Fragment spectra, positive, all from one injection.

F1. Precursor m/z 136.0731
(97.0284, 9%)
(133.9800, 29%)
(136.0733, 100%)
Ion formula probably C6H11NNaO+. This ion alone may not settle the call. Elutes at 219 s.

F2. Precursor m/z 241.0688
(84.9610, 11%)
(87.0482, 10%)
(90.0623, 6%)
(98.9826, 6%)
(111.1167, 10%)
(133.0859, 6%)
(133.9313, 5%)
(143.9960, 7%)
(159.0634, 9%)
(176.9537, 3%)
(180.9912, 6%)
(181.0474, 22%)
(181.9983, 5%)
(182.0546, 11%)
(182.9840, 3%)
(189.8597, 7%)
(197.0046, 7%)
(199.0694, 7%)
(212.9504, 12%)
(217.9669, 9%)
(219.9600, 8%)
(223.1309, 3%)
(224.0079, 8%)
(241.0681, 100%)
Ion C9H14NaO6+, likely [M+Na]+ of C9H14O6; structure open. Elutes at 175 s.

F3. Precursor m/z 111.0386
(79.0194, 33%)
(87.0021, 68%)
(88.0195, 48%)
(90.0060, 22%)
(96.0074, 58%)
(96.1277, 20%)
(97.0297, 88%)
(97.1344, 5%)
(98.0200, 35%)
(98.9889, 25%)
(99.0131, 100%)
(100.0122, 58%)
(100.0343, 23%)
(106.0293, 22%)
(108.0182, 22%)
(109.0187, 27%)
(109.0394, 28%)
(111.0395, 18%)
Unassigned. Elutes at 137 s.

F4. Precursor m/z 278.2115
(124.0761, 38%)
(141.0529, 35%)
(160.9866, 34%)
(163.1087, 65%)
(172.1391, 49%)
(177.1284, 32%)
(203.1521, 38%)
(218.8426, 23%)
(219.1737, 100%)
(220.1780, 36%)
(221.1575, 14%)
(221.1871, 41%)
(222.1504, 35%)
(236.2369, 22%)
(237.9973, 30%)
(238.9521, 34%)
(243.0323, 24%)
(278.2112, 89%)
Ion formula probably C17H28NO2+. Much of the strong signal is not assigned to this ion. Elutes at 371 s.

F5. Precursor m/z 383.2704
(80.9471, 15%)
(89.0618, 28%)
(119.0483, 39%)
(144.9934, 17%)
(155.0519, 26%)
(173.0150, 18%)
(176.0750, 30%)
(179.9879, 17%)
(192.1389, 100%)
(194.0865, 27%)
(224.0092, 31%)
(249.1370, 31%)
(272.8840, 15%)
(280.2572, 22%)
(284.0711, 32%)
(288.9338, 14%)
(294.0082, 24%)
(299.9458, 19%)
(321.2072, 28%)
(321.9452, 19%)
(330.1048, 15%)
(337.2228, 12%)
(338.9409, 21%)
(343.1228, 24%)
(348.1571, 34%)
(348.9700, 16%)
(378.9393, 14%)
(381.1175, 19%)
Composition C24H35N2O2+; not identified further. This scan alone may not settle the call. Much of the strong signal is not assigned to this ion. Elutes at 262 s.

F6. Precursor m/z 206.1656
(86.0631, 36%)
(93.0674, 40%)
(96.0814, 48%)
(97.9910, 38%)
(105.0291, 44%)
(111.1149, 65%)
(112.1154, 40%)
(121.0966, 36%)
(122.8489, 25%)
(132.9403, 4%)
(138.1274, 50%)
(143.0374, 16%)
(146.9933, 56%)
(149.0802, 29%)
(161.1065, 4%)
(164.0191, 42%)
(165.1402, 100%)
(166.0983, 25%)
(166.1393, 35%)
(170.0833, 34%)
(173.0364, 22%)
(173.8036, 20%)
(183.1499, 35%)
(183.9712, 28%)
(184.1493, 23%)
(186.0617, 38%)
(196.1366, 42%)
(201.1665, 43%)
Ion formula probably C12H20N3+. This ion alone may not settle the call. Much of the strong signal is not assigned to this ion. Elutes at 266 s.

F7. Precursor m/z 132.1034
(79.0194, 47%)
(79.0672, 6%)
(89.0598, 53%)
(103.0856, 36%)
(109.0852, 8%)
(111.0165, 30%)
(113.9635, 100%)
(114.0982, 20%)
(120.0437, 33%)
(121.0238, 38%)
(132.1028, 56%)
Unassigned. Elutes at 103 s.

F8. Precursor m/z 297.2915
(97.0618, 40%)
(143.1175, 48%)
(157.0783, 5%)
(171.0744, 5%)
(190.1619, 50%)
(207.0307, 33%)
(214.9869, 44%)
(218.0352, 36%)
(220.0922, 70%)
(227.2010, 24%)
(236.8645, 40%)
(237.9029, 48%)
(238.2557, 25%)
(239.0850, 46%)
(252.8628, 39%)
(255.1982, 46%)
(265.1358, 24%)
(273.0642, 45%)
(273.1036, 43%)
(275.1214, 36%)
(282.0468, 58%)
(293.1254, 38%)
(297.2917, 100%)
Ion formula probably C18H37N2O+. This scan alone may not settle the call. Much of the strong signal is not assigned to this ion. Elutes at 339 s.

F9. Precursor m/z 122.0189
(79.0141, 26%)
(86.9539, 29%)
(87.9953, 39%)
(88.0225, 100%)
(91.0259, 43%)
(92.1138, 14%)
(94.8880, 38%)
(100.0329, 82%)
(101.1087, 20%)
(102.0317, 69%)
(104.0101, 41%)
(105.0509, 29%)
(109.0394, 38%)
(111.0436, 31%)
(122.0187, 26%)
Mass differences fit HNCO to 79.0141. Elutes at 141 s.

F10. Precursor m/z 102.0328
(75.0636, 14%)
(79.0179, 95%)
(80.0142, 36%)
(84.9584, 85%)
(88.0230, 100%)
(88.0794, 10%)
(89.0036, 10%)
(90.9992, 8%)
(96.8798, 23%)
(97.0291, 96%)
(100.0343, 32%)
Not annotated. Elutes at 56 s.

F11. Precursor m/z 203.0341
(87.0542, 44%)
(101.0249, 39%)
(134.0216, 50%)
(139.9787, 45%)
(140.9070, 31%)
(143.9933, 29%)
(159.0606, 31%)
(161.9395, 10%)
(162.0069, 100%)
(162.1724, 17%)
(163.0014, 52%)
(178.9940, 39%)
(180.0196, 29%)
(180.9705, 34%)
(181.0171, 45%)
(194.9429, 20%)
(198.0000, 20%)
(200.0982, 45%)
Unknown. Elutes at 216 s.

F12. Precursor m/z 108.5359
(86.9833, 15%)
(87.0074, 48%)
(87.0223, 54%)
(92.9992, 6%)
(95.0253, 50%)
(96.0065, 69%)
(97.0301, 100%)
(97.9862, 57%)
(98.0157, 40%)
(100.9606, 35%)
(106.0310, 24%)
No confident match or formula. Elutes at 230 s.

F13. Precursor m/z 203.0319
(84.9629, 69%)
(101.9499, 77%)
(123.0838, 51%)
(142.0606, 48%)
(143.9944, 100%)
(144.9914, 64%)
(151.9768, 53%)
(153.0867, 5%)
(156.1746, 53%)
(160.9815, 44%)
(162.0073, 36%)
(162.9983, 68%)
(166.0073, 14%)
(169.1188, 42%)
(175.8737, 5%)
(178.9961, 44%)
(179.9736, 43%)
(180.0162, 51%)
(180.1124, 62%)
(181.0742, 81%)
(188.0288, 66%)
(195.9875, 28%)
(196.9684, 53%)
No confident match or formula. Elutes at 309 s.

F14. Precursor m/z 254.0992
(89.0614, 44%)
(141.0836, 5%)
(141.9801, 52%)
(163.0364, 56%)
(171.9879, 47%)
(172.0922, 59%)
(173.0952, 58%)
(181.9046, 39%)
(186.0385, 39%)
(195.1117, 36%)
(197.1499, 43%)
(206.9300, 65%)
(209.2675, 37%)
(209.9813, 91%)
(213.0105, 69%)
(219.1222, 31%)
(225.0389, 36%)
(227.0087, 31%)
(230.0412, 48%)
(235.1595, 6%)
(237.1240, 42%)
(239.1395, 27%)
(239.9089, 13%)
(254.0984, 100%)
Mass differences fit C3H9NO2 to 163.0364. Elutes at 69 s.

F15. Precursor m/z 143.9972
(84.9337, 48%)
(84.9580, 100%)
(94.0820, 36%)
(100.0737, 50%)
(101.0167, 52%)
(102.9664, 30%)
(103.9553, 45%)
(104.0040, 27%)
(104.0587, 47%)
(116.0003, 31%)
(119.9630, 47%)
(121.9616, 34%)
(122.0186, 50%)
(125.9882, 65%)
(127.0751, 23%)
Likely inorganic or metal-containing ion. This scan alone may not settle the call. Confidence 0.68. Elutes at 227 s.

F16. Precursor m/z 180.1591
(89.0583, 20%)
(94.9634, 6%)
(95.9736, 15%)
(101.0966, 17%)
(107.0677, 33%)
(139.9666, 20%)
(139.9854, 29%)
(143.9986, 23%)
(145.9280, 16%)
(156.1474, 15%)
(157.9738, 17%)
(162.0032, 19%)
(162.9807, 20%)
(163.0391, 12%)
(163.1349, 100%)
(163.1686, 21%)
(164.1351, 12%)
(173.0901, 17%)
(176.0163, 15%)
Ion formula probably C8H22NO3+. This scan alone may not settle the call. Much of the strong signal is not assigned to this ion. Elutes at 183 s.

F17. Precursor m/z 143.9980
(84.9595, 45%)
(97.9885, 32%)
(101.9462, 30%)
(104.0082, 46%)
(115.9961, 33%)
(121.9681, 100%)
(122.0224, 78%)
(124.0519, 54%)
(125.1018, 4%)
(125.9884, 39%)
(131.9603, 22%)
Likely inorganic or metal-containing ion. This scan alone may not settle the call. Confidence 0.67. Elutes at 338 s.

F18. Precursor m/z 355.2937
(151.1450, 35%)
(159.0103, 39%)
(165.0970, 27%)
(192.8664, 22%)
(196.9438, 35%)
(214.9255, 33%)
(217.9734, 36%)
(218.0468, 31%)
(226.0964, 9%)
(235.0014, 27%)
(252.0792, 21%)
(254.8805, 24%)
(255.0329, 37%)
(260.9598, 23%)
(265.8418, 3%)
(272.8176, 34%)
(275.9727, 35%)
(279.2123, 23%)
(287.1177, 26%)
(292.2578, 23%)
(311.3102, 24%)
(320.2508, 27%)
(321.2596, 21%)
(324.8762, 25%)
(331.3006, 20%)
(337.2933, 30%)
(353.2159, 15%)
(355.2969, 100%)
Ion formula probably C20H39N2O3+. This scan alone may not settle the call. Much of the strong signal is not assigned to this ion. Elutes at 299 s.

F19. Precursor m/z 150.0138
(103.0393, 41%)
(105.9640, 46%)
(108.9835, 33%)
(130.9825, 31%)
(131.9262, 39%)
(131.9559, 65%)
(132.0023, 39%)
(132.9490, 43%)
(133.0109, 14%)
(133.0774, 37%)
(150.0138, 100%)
Mass differences fit H2O to 132.0023. Elutes at 268 s.

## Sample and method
Instrument: maXis
Run type: blank
Method: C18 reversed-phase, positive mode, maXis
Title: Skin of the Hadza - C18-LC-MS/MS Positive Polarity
